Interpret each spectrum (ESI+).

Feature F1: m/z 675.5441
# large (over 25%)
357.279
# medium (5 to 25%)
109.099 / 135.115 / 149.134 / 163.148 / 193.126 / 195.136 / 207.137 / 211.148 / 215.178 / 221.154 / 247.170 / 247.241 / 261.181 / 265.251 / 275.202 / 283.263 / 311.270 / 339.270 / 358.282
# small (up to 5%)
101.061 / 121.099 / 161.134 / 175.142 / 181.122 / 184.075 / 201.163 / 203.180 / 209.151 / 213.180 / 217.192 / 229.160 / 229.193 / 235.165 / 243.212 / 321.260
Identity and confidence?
Ion formula probably C37H76N2O6P+. Another ion of the same compound would help confirm this. RT = 795 s

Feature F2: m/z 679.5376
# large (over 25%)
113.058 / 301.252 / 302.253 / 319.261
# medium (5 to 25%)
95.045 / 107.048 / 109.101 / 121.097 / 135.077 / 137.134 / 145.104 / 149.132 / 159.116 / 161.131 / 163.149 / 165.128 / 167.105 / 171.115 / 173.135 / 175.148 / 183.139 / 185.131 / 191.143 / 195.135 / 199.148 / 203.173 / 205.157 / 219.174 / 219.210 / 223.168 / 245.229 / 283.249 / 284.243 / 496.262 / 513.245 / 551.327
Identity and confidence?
A weak lead: PE-Cer 34:0;O3, C36H75N2O7P, [M+H]+. This scan alone may not settle the call. RT = 826 s

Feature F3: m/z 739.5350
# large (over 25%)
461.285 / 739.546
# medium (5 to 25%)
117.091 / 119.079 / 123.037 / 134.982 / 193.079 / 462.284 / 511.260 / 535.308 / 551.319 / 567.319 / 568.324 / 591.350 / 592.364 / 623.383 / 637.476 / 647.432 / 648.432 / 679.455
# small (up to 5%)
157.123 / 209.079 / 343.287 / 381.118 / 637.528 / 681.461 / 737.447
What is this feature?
Ion formula probably C40H76NaO10+. Another ion of the same compound would help confirm this. RT = 849 s

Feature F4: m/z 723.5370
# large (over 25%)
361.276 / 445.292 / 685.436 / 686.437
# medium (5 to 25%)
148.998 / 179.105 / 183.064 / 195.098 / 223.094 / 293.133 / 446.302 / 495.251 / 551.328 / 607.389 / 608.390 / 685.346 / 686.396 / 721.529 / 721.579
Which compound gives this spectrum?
Ion formula probably C40H76NaO9+. Another ion of the same compound would help confirm this. Some main peaks are unassigned, so the spectrum may be mixed. RT = 906 s

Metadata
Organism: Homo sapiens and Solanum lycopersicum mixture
Instrument: maXis
Material: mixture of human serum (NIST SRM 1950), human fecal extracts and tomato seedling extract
Extract: 70/30 methanol/water, SPE Oasis HLB
Serum percent: 75
Data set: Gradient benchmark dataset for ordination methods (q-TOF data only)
